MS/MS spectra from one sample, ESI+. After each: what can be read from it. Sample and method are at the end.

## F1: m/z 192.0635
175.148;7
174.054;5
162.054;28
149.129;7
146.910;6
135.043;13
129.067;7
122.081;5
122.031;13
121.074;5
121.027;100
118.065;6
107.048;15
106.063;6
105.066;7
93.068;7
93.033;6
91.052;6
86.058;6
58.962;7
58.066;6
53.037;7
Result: C10H10NO3+; most likely C10H9NO3 as [M+H]+. No structure assigned. Confidence 0.81. Elutes at 25.1 min.
Assigned peaks: 93.033: C6H5O+ loss of C4H5NO2; 93.068: C7H9+ loss of C3HNO3; 106.063: C7H8N+ loss of C3H2O3; 107.048: C7H7O+ loss of C3H3NO2; 121.027: C7H5O2+ loss of C3H5NO; 135.043: C8H7O2+ loss of C2H3NO; 162.054: C9H8NO2+ loss of CH2O; 174.054: C10H8NO2+ loss of H2O

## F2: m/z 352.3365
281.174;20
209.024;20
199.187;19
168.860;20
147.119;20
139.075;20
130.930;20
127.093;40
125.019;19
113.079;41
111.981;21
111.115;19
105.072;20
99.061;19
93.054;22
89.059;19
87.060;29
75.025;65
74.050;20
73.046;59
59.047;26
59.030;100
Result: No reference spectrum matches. No confident formula. Fragments with one fitting formula: 139.075 C8H11O2+, 111.115 C8H15+, 93.054 C3H9O3+, 89.059 C4H9O2+. Possible markers: 89.059 (polyethylene glycol unit). Elutes at 25.2 min.

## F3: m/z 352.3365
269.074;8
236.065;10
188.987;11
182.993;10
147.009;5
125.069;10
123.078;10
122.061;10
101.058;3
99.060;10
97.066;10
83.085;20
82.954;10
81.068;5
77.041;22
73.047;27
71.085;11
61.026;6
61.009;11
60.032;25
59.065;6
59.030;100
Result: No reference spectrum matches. No confident formula. Fragments with one fitting formula: 83.085 C6H11+, 71.085 C5H11+. Elutes at 25.2 min.

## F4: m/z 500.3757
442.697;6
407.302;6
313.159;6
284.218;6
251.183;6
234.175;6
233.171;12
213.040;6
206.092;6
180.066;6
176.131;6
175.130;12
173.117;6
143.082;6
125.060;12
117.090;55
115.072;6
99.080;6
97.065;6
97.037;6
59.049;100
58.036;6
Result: Likely PPG (8), CC(O)COC(C)COC(C)COC(C)COC(C)COC(C)COC(C)COC(C)CO (C24H50O9, [M+NH4]+). Confidence 0.83. Elutes at 25.2 min.
Candidates for C24H50O9 [M+NH4]+, with the chance of each: PPG (8), CC(O)COC(C)COC(C)COC(C)COC(C)COC(C)COC(C)COC(C)CO 83%; none of these 17%
Assigned peaks: 59.049: C3H7O+; 99.080: C6H11O+; 117.090: C6H13O2+; 125.060: C7H9O2+; 173.117: C9H17O3+; 251.183: C12H27O5+

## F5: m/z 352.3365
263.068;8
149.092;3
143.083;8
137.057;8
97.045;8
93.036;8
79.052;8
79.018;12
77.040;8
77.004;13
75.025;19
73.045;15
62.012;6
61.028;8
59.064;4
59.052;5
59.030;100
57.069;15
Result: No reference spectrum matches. No confident formula. Fragments with one fitting formula: 61.028 C2H5O2+, 57.069 C4H9+. Elutes at 25.3 min.

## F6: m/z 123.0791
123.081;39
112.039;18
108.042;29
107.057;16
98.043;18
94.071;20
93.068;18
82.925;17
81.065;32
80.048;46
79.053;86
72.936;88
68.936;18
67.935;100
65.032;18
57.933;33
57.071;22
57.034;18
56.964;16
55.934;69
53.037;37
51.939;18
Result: Tentative composition C8H11O+. Much of the strong signal is not assigned to this ion. Elutes at 25.3 min.

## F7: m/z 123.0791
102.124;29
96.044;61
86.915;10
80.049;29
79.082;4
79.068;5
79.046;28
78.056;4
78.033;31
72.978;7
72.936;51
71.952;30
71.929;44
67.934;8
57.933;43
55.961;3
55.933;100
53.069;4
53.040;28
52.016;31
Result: Tentative composition C8H11O+. This scan alone may not settle the call. Much of the strong signal is not assigned to this ion. Elutes at 25.4 min.

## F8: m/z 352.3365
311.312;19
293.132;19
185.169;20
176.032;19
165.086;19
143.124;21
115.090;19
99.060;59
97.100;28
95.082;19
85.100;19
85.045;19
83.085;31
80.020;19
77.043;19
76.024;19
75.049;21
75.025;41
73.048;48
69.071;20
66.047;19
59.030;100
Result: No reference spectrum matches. No confident formula. Fragments with one fitting formula: 97.100 C7H13+, 85.100 C6H13+, 83.085 C6H11+. Elutes at 25.4 min.

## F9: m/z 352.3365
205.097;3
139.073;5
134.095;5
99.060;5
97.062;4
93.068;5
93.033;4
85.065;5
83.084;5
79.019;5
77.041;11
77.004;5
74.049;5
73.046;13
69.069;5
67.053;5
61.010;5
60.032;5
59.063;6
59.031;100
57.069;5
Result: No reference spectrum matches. No confident formula. Fragments with one fitting formula: 134.095 C9H12N+, 85.065 C5H9O+, 69.069 C5H9+. Elutes at 25.4 min.

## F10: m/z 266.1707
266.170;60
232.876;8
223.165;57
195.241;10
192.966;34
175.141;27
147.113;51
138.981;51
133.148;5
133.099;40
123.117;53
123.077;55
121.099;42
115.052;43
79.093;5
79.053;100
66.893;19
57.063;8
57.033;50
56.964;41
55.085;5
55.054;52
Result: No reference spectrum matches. No confident formula. Neutral losses: HNCO to 223.165. Fragments with one fitting formula: 123.117 C9H15+, 57.033 C3H5O+, 55.054 C4H7+. Elutes at 25.4 min.

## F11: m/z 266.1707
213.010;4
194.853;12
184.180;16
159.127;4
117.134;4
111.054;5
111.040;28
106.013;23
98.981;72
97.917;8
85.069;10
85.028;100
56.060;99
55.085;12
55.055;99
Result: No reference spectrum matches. No confident formula. Fragments with one fitting formula: 85.028 C4H5O2+, 55.055 C4H7+. Elutes at 25.4 min.

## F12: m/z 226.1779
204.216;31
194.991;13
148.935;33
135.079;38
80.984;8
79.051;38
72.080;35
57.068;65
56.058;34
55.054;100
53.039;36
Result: Tentative composition C13H24NO2+. Much of the strong signal is not assigned to this ion. Elutes at 25.5 min.

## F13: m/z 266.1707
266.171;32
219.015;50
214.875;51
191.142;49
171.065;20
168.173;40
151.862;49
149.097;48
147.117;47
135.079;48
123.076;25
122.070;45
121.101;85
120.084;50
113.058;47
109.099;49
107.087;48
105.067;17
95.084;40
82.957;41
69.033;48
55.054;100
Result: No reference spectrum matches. No confident formula. Fragments with one fitting formula: 168.173 C11H22N+, 55.054 C4H7+. Elutes at 25.5 min.

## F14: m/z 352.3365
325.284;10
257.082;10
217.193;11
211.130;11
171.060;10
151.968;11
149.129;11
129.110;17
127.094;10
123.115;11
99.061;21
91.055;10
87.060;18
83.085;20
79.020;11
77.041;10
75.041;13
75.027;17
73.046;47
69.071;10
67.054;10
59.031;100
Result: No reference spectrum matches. No confident formula. Fragments with one fitting formula: 123.115 C9H15+, 83.085 C6H11+, 67.054 C5H7+. Elutes at 25.5 min.

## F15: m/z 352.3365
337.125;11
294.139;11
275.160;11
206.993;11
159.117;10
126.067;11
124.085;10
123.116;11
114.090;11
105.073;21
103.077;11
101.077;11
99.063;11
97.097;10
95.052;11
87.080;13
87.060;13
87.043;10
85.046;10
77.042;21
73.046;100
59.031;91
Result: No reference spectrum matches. No confident formula. Fragments with one fitting formula: 123.116 C9H15+, 87.043 C4H7O2+. Elutes at 25.6 min.

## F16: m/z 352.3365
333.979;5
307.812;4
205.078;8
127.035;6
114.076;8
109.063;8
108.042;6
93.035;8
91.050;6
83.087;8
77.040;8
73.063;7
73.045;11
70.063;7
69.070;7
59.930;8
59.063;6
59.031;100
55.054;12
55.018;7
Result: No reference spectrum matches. No confident formula. Fragments with one fitting formula: 69.070 C5H9+, 55.054 C4H7+, 55.018 C3H3O+. Elutes at 25.6 min.

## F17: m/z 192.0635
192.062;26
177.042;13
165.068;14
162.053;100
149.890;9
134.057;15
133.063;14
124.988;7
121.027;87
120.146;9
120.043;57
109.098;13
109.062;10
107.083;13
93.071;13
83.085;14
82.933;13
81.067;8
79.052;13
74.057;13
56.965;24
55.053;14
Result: C10H10NO3+; most likely C10H9NO3 as [M+H]+. No structure assigned. Confidence 0.80. Elutes at 25.6 min.
Assigned peaks: 120.043: C7H6NO+ loss of C3H4O2; 121.027: C7H5O2+ loss of C3H5NO; 162.053: C9H8NO2+ loss of CH2O; 192.062: precursor

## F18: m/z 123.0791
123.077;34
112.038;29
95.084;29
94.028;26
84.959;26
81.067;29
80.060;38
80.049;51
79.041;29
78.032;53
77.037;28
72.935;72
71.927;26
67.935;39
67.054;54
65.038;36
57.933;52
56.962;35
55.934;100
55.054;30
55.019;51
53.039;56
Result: Tentative composition C8H11O+. Much of the strong signal is not assigned to this ion. Elutes at 25.6 min.

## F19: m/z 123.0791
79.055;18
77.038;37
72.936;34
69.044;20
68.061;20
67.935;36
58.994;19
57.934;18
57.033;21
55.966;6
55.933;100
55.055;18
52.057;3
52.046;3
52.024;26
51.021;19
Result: C8H11O+; most likely C8H10O as [M+H]+. No structure assigned. Much of the strong signal is not assigned to this ion. Elutes at 25.6 min.

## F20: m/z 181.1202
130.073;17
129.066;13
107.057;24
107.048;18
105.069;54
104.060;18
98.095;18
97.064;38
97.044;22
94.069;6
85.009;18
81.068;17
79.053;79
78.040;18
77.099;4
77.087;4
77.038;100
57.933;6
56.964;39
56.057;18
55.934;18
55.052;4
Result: C11H17O2+; most likely C11H16O2 as [M+H]+. No structure assigned. Confidence 0.80. Elutes at 25.7 min.
Assigned peaks: 77.038: C6H5+; 79.053: C6H7+; 97.064: C6H9O+ loss of C5H8O; 105.069: C8H9+ loss of C3H8O2; 107.048: C7H7O+ loss of C4H10O

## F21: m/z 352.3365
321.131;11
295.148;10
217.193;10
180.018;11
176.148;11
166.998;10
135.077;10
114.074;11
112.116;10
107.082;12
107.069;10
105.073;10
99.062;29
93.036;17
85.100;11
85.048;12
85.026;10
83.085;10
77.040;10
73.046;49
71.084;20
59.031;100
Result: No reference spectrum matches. No confident formula. Fragments with one fitting formula: 107.069 C4H11O3+, 85.100 C6H13+, 83.085 C6H11+, 71.084 C5H11+. Elutes at 25.7 min.

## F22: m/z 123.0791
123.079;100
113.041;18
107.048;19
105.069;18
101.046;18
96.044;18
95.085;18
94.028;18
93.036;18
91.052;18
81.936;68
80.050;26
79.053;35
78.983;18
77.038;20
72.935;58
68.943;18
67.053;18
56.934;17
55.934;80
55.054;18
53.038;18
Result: Tentative composition C8H11O+. Much of the strong signal is not assigned to this ion. Elutes at 25.7 min.

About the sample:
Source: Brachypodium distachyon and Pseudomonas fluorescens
MS platform: 6520 Quadrupole Time-of-Flight LC/MS
Run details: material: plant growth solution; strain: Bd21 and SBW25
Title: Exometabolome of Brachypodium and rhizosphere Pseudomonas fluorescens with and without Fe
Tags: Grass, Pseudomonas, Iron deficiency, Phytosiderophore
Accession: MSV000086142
